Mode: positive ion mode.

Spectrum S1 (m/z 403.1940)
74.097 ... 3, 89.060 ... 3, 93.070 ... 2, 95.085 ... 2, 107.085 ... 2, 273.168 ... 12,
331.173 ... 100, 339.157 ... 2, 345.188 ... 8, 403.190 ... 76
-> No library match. No confident formula. Eluted at 5.3 min.

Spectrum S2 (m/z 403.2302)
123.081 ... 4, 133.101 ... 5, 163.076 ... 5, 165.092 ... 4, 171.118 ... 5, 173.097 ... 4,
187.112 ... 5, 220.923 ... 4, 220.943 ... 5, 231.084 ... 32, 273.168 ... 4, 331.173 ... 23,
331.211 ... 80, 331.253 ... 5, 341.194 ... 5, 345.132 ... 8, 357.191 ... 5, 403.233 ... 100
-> Tentative composition C18H36NaO8+. Eluted at 5.5 min.
Peak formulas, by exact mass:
403.233 C18H36NaO8+ precursor
341.194 C16H30NaO6+ loss of C2H6O2
331.211 C17H31O6+ loss of CH5NaO2
331.173 C14H28NaO7+ loss of C4H8O
273.168 C12H26NaO5+
231.084 C8H16NaO6+
187.112 C13H15O+
173.097 C12H13O+
171.118 C13H15+
165.092 C10H13O2+
163.076 C10H11O2+
133.101 C10H13+
123.081 C8H11O+

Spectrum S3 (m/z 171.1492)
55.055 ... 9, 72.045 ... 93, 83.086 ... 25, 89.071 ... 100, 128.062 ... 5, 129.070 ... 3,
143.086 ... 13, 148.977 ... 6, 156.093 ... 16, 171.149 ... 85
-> [M+H]+ of C9H18N2O; best candidate, uncertain: 3-Cyclohexyl-1,1-dimethylurea, CN(C)C(=O)NC1CCCCC1. Eluted at 5.0 min.
Peak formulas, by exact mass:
171.149 C9H19N2O+ precursor
89.071 C3H9N2O+ loss of C6H10
83.086 C6H11+ loss of C3H8N2O
72.045 C3H6NO+ loss of C6H13N
55.055 C4H7+
Candidates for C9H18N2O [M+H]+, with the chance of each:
3-Cyclohexyl-1,1-dimethylurea, CN(C)C(=O)NC1CCCCC1: 0.55
something else: 0.45

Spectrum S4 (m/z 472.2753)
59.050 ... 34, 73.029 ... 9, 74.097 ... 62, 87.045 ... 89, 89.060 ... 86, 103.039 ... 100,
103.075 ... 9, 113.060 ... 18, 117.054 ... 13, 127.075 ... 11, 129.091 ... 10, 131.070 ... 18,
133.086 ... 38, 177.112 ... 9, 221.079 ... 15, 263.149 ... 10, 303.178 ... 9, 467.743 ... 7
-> Tentative composition C20H42NO11+. Eluted at 4.9 min.
Peak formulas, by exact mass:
263.149 C12H23O6+
177.112 C8H17O4+
133.086 C6H13O3+
131.070 C6H11O3+
129.091 C7H13O2+
127.075 C7H11O2+
117.054 C5H9O3+
113.060 C6H9O2+
103.075 C5H11O2+
103.039 C4H7O3+
89.060 C4H9O2+
87.045 C4H7O2+
73.029 C3H5O2+
59.050 C3H7O+

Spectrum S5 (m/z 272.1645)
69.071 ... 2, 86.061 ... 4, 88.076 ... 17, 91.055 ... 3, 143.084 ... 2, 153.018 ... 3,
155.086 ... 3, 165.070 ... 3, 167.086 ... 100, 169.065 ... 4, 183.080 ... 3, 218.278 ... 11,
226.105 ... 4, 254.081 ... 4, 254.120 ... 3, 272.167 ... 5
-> [M+H]+ of C17H21NO2, probably Diphenhydramine-N-oxide, C[N+](C)([O-])CCOC(c1ccccc1)c1ccccc1. Likely class: Benzene and substituted derivatives. Eluted at 5.3 min.
Peak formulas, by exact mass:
272.167 C17H22NO2+ precursor
167.086 C13H11+ (piece *C(c1ccccc1)c1ccccc1)
88.076 C4H10NO+ (piece *CC[N+](C)(C)[O-])
Candidates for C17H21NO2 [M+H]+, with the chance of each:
Diphenhydramine-N-oxide, C[N+](C)([O-])CCOC(c1ccccc1)c1ccccc1: 0.89
something else: 0.11

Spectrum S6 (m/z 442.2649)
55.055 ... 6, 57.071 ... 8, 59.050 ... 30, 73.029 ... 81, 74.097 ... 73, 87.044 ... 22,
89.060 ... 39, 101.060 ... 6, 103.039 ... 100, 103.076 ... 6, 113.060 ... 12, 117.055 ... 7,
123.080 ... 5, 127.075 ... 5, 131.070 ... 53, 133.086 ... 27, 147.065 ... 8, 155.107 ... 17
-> Tentative composition C19H40NO10+. Eluted at 5.3 min.
Peak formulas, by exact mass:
155.107 C9H15O2+
147.065 C6H11O4+
133.086 C6H13O3+
131.070 C6H11O3+
127.075 C7H11O2+
123.080 C8H11O+
117.055 C5H9O3+
113.060 C6H9O2+
103.076 C5H11O2+
103.039 C4H7O3+
101.060 C5H9O2+
89.060 C4H9O2+
87.044 C4H7O2+
74.097 C4H12N+
73.029 C3H5O2+
59.050 C3H7O+
57.071 C4H9+
55.055 C4H7+

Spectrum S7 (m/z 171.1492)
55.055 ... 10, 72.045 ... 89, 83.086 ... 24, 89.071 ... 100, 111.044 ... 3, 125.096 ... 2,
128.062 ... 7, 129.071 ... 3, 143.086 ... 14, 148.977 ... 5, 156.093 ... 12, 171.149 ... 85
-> [M+H]+ of C9H18N2O; best candidate, uncertain: 3-Cyclohexyl-1,1-dimethylurea, CN(C)C(=O)NC1CCCCC1. Eluted at 4.9 min.
Peak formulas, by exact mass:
171.149 C9H19N2O+ precursor
89.071 C3H9N2O+ loss of C6H10
83.086 C6H11+ loss of C3H8N2O
72.045 C3H6NO+ loss of C6H13N
55.055 C4H7+
Candidates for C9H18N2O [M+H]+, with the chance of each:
3-Cyclohexyl-1,1-dimethylurea, CN(C)C(=O)NC1CCCCC1: 0.54
something else: 0.46

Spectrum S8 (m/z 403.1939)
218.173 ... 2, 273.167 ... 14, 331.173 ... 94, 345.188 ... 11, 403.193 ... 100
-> Ion C17H32NaO9+, likely [M+Na]+ of C17H32O9; structure open. Likely class: Carboxylic acids and derivatives. Eluted at 5.4 min.
Peak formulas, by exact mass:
403.193 C17H32NaO9+ precursor
345.188 C15H30NaO7+ loss of C2H2O2
331.173 C14H28NaO7+ loss of C3H4O2
273.167 C12H26NaO5+
Candidates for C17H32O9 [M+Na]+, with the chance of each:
C=CCOCCOCCOCCOCCOCCOCCOCC(=O)O: 0.21
C=COCCOCCOCCOCCOCCOCCOCCC(=O)O: 0.13
C=CC(=O)OCCOCCOCCOCCOCCOCCOCCO: 0.04
something else: 0.62

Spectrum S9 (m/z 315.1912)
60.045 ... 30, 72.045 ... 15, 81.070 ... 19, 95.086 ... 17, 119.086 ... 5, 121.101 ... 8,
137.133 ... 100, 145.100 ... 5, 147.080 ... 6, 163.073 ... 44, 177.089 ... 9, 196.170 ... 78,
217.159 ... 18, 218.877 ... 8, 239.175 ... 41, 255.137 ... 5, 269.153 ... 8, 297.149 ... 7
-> Tentative composition C15H27N2O5+. This spectrum alone may not be enough to confirm it. Eluted at 5.0 min.
Peak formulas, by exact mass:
239.175 C13H23N2O2+ loss of C2H4O3
196.170 C12H22NO+
147.080 C10H11O+
145.100 C11H13+
137.133 C10H17+
121.101 C9H13+
119.086 C9H11+
95.086 C7H11+
81.070 C6H9+
72.045 C3H6NO+
60.045 C2H6NO+

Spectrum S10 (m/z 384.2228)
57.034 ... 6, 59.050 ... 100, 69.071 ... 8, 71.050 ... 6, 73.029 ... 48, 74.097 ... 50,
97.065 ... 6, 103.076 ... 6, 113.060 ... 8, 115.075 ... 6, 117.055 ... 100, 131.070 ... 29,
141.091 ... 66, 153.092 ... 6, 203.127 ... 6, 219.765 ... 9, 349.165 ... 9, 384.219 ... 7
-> Tentative composition C16H34NO9+. Eluted at 4.9 min.
Peak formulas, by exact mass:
384.219 C16H34NO9+ precursor
203.127 C10H19O4+
153.092 C9H13O2+
141.091 C8H13O2+
131.070 C6H11O3+
117.055 C5H9O3+
115.075 C6H11O2+
113.060 C6H9O2+
103.076 C5H11O2+
97.065 C6H9O+
73.029 C3H5O2+
71.050 C4H7O+
69.071 C5H9+
59.050 C3H7O+
57.034 C3H5O+

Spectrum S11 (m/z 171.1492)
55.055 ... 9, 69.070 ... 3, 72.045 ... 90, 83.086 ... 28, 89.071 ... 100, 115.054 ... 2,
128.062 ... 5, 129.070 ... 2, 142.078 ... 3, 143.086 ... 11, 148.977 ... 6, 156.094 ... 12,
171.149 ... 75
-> [M+H]+ of C9H18N2O; best candidate, uncertain: 3-Cyclohexyl-1,1-dimethylurea, CN(C)C(=O)NC1CCCCC1. Eluted at 5.4 min.
Peak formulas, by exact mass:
171.149 C9H19N2O+ precursor
89.071 C3H9N2O+ loss of C6H10
83.086 C6H11+ loss of C3H8N2O
72.045 C3H6NO+ loss of C6H13N
55.055 C4H7+
Candidates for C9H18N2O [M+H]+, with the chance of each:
3-Cyclohexyl-1,1-dimethylurea, CN(C)C(=O)NC1CCCCC1: 0.54
something else: 0.46

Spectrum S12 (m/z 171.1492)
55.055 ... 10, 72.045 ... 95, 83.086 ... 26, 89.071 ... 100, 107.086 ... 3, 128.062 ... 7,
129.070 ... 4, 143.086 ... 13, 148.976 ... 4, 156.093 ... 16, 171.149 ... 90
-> [M+H]+ of C9H18N2O; best candidate, uncertain: 3-Cyclohexyl-1,1-dimethylurea, CN(C)C(=O)NC1CCCCC1. Eluted at 5.2 min.
Peak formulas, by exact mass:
171.149 C9H19N2O+ precursor
89.071 C3H9N2O+ loss of C6H10
83.086 C6H11+ loss of C3H8N2O
72.045 C3H6NO+ loss of C6H13N
55.055 C4H7+
Candidates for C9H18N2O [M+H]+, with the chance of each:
3-Cyclohexyl-1,1-dimethylurea, CN(C)C(=O)NC1CCCCC1: 0.54
something else: 0.46

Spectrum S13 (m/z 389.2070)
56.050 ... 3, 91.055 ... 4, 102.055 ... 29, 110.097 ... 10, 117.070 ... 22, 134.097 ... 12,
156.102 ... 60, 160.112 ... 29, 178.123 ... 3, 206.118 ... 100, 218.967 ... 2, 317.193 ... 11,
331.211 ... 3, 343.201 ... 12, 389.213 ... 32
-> Likely CC(NC(CCc1ccccc1)C(=O)O)C(=O)N1C(C(=O)O)CC2CCCC21 or a close isomer (C21H28N2O5, [M+H]+). Likely class: Carboxylic acids and derivatives. Eluted at 5.0 min.
Peak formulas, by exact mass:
206.118 C12H16NO2+
160.112 C11H14N+
156.102 C8H14NO2+
134.097 C9H12N+
117.070 C9H9+
110.097 C7H12N+
102.055 C4H8NO2+
91.055 C7H7+
Candidates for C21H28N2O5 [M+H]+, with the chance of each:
CC(NC(CCc1ccccc1)C(=O)O)C(=O)N1C(C(=O)O)CC2CCCC21: 0.71
zabiciprilat, CC(NC(CCc1ccccc1)C(=O)O)C(=O)N1C2CCC(CC2)C1C(=O)O: 0.11
something else: 0.18

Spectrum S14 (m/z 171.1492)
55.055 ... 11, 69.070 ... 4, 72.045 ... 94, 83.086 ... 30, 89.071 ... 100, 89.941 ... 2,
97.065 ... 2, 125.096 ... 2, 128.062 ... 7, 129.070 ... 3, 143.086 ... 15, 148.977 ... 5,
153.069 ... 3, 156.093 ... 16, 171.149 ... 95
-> [M+H]+ of C9H18N2O; best candidate, uncertain: 3-Cyclohexyl-1,1-dimethylurea, CN(C)C(=O)NC1CCCCC1. Eluted at 5.5 min.
Peak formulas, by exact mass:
171.149 C9H19N2O+ precursor
89.071 C3H9N2O+ loss of C6H10
83.086 C6H11+ loss of C3H8N2O
72.045 C3H6NO+ loss of C6H13N
55.055 C4H7+
Candidates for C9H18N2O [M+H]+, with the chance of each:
3-Cyclohexyl-1,1-dimethylurea, CN(C)C(=O)NC1CCCCC1: 0.54
something else: 0.46

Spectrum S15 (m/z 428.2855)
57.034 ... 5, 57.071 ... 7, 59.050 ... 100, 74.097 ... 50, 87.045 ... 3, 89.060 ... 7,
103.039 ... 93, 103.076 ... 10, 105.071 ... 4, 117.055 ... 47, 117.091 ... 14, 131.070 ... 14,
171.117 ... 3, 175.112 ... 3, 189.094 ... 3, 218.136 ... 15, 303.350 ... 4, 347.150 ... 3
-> Tentative composition C19H42NO9+. Likely class: Carboxylic acids and derivatives. Eluted at 5.2 min.
Peak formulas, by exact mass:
131.070 C6H11O3+
117.091 C6H13O2+
117.055 C5H9O3+
103.076 C5H11O2+
103.039 C4H7O3+
89.060 C4H9O2+
59.050 C3H7O+
57.071 C4H9+
57.034 C3H5O+

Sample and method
Source given for the study: environmental samples
Mass spectrometer: Q Exactive HF
Preparation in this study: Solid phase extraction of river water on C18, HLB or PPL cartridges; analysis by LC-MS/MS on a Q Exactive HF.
Run details: extract: HLB solid phase extraction; material: river water dissolved organic matter
Dataset: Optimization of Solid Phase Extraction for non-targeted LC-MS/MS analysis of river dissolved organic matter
